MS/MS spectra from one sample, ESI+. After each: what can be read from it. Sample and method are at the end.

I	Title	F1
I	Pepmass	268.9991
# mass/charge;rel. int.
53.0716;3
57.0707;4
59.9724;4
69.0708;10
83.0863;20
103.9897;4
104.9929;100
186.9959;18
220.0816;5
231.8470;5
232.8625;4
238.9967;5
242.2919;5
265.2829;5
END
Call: Likely salt cluster ion: C6H9O6Na4+. (p = 0.97). It comes off at 16.0 min.

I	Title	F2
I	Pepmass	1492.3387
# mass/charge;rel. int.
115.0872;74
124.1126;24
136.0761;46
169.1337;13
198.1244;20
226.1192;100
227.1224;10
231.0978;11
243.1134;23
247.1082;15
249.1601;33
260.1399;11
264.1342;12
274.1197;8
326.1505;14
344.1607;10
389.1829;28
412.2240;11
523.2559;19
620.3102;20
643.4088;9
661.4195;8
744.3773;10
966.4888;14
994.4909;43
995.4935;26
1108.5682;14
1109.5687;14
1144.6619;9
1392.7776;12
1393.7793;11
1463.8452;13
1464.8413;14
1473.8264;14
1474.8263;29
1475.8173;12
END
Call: By mass alone: 169.1337 C9H17N2O+, 136.0761 C8H10NO+, 124.1126 C8H14N+, 115.0872 C5H11N2O+. It comes off at 16.1 min.

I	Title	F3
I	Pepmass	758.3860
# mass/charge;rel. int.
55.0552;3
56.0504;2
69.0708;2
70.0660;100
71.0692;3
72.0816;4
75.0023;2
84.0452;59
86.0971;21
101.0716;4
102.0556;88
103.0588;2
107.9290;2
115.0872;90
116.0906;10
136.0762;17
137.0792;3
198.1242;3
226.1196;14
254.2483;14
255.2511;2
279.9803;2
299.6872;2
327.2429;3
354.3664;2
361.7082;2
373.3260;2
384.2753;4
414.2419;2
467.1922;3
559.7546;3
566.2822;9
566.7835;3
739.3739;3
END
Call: By mass alone: 136.0762 C8H10NO+, 115.0872 C5H11N2O+, 102.0556 C4H8NO2+, 86.0971 C5H12N+, 84.0452 C4H6NO+. It comes off at 16.1 min.

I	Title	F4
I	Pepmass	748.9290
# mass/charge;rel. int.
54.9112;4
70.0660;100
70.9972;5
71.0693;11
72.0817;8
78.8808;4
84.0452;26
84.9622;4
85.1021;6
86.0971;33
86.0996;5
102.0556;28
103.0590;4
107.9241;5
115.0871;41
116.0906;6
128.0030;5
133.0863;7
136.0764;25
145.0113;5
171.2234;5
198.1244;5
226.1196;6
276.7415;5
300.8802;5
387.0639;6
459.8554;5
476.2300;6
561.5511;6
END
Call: By mass alone: 136.0764 C8H10NO+, 133.0863 C6H13O3+, 115.0871 C5H11N2O+, 102.0556 C4H8NO2+, 86.0971 C5H12N+, 84.0452 C4H6NO+. It comes off at 16.1 min.

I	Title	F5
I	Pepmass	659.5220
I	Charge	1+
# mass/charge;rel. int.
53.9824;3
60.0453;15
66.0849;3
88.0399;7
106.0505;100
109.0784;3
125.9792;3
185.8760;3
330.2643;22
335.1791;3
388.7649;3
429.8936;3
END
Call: C36H71N2O8+; most likely C18H35NO4 as [2M+H]+. No structure assigned. Another ion of the same compound would help confirm this. (p = 0.73). It comes off at 16.2 min.
Peak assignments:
  330.2643 C18H36NO4+
  106.0505 C3H8NO3+
  88.0399 C3H6NO2+
  60.0453 C2H6NO+

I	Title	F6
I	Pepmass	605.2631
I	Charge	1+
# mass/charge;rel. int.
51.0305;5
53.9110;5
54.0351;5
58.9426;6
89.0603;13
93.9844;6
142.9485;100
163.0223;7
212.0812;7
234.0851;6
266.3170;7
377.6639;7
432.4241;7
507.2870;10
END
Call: Precursor loses H3PO4 to 507.2870. By mass alone: 89.0603 C4H9O2+. It comes off at 16.3 min.

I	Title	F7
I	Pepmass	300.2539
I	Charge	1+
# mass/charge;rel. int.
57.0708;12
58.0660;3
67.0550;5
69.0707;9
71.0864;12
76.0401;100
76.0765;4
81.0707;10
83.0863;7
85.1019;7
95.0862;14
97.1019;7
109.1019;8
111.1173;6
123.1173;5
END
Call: C17H34NO3+; most likely C17H33NO3 as [M+H]+. No structure assigned. (p = 0.99). It comes off at 16.4 min.
Peak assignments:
  123.1173 C9H15+ (C8H19NO3 lost)
  111.1173 C8H15+ (C9H19NO3 lost)
  109.1019 C8H13+ (C9H21NO3 lost)
  97.1019 C7H13+
  95.0862 C7H11+
  85.1019 C6H13+
  83.0863 C6H11+
  81.0707 C6H9+
  76.0401 C2H6NO2+
  71.0864 C5H11+
  69.0707 C5H9+
  67.0550 C5H7+
  57.0708 C4H9+
Structure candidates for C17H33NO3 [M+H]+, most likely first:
  Gly-C15:0, CCCCCCCCCCCCCCC(=O)NCC(=O)O 30%
  propan-2-yl 2-(dodecanoylamino)acetate, CCCCCCCCCCCC(=O)NCC(=O)OC(C)C 4%
  other 66%

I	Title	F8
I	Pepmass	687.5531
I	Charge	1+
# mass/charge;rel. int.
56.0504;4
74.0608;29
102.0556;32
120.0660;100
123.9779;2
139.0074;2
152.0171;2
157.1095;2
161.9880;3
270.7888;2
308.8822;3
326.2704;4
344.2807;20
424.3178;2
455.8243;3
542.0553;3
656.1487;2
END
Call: C38H75N2O8+; most likely C19H37NO4 as [2M+H]+. No structure assigned. Another ion of the same compound would help confirm this. (p = 0.89). It comes off at 16.4 min.
Peak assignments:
  344.2807 C19H38NO4+
  120.0660 C4H10NO3+
  102.0556 C4H8NO2+
  74.0608 C3H8NO+

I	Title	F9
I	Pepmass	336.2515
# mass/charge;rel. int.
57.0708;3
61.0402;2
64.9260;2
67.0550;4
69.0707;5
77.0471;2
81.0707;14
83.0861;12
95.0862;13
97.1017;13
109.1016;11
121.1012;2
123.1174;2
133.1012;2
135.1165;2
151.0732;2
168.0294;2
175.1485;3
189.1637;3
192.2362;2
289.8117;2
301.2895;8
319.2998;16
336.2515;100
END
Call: By mass alone: 133.1012 C10H13+, 123.1174 C9H15+, 121.1012 C9H13+, 109.1016 C8H13+, 97.1017 C7H13+, 95.0862 C7H11+, 83.0861 C6H11+, 81.0707 C6H9+. It comes off at 16.5 min.

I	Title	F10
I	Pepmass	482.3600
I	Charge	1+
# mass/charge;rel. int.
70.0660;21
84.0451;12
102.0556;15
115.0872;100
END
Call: Ion formula probably C26H48N3O5+. (p = 0.81). It comes off at 16.5 min.
Peak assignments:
  115.0872 C5H11N2O+
  102.0556 C4H8NO2+
  84.0451 C4H6NO+
  70.0660 C4H8N+

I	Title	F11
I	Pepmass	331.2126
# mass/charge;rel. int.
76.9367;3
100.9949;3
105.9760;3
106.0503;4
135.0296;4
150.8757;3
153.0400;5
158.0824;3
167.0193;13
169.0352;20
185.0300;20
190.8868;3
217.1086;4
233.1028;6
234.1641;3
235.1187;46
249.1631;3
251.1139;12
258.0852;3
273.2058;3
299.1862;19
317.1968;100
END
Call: Precursor loses CH4O to 299.1862. Ranked ion formulas (unconfirmed): C17H31O6+ 0.66. If right, neutral C17H30O6, [M+H]+. If C17H31O6+: assigned ions: 317.1968 C16H29O6+, 299.1862 C16H27O5+, 235.1187 C10H19O6+, 233.1028 C10H17O6+, 153.0400 C4H9O6+. It comes off at 16.5 min.

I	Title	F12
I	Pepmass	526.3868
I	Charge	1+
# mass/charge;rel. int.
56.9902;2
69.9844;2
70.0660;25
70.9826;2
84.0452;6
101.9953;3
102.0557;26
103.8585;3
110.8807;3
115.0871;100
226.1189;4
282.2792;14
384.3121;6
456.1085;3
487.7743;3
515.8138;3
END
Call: C28H52N3O6+; most likely C28H51N3O6 as [M+H]+. No structure assigned. (p = 0.74). It comes off at 16.6 min.
Peak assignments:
  384.3121 C22H42NO4+ (C6H10N2O2 lost)
  226.1189 C10H16N3O3+
  115.0871 C5H11N2O+
  102.0557 C4H8NO2+
  84.0452 C4H6NO+
  70.0660 C4H8N+

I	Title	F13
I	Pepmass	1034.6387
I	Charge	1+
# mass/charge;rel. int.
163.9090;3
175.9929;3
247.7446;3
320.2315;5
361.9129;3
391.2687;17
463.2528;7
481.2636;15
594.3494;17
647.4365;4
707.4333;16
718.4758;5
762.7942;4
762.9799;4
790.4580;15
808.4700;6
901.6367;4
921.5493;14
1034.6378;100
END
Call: C50H89N7NaO14+; most likely C50H89N7O14 as [M+Na]+. No structure assigned. Another ion of the same compound would help confirm this. (p = 0.85). It comes off at 16.6 min.
Peak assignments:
  1034.6378 precursor
  921.5493 C47H77N4O14+ (C3H12N3Na lost)

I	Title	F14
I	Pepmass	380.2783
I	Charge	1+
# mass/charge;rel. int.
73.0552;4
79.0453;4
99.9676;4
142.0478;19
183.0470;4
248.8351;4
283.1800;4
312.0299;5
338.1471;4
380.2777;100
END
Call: The ion is C20H39NNaO4+. Another ion of the same compound would help confirm this. It comes off at 16.9 min.

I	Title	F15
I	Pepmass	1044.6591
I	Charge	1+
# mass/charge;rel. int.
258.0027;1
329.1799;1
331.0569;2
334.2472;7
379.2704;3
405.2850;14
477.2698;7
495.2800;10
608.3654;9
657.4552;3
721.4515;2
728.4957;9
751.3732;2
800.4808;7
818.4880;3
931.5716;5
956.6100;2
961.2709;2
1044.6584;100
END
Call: Tentatively [Ile4]Surfactin, CCC(C)C1NC(=O)C(CC(C)C)NC(=O)C(CC(C)C)NC(=O)C(CCC(=O)O)NC(=O)CC(CCCCCCCC(C)C)OC(=O)C(CC(C)C)NC(=O)C(CC(C)C)NC(=O)C(CC(=O)O)NC1=O or a related isomer (C52H91N7O13, [M+Na]+). (p = 0.52). It comes off at 17.2 min.
Peak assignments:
  1044.6584 precursor
  751.3732 C32H54N7NaO12+•

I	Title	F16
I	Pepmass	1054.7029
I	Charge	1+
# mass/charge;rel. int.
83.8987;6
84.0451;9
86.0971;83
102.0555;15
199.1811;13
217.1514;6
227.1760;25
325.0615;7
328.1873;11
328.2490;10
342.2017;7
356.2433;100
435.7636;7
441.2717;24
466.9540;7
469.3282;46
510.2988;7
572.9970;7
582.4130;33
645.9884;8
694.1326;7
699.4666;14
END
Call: Tentatively CCC(C)CCCCCCCCC(O)CC(=O)NC(CCC(=O)O)C(=O)NC(CC(C)C)C(=O)NC(CC(C)C)C(=O)NC(C(=O)NC(CC(=O)O)C(=O)NC(CC(C)C)C(=O)NC(CC(C)C)C(=O)O)C(C)C or a related isomer (C53H95N7O14, [M+H]+). Likely class: Carboxylic acids and derivatives. This scan alone may not settle the call. (p = 0.52). It comes off at 17.2 min.
Peak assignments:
  582.4130 C31H56N3O7+
  469.3282 C25H45N2O6+
  356.2433 C17H32N4O4+•
  328.2490 C18H34NO4+
  328.1873 C15H26N3O5+
  227.1760 C12H23N2O2+
  199.1811 C11H23N2O+
  102.0555 C4H8NO2+
  86.0971 C5H12N+
  84.0451 C4H6NO+
Structure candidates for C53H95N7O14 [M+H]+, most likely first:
  CCC(C)CCCCCCCCC(O)CC(=O)NC(CCC(=O)O)C(=O)NC(CC(C)C)C(=O)NC(CC(C)C)C(=O)NC(C(=O)NC(CC(=O)O)C(=O)NC(CC(C)C)C(=O)NC(CC(C)C)C(=O)O)C(C)C 15%
  CC(C)CCCCCCCCCC(O)CC(=O)NC(CCC(=O)O)C(=O)NC(CC(C)C)C(=O)NC(CC(C)C)C(=O)NC(C(=O)NC(CC(=O)O)C(=O)NC(CC(C)C)C(=O)NC(CC(C)C)C(=O)O)C(C)C 10%
  Gageostatin B, CCC(C)CC(C)CCCCCC(O)CC(=O)NC(CCC(=O)O)C(=O)NC(CC(C)C)C(=O)NC(CC(C)C)C(=O)NC(C(=O)NC(CC(=O)O)C(=O)NC(CC(C)C)C(=O)NC(CC(C)C)C(=O)O)C(C)C 4%
  other 71%

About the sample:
Organism: Bacillus amyloliquefaciens
Instrument: Q Exactive
Preparation in this study: Strains cultured, extracted and analyzed by LC-MS/MS on a Q Exactive.
Strain: GZYCT-4
Title: Tiny Earth JGI strains Batch 1
Repository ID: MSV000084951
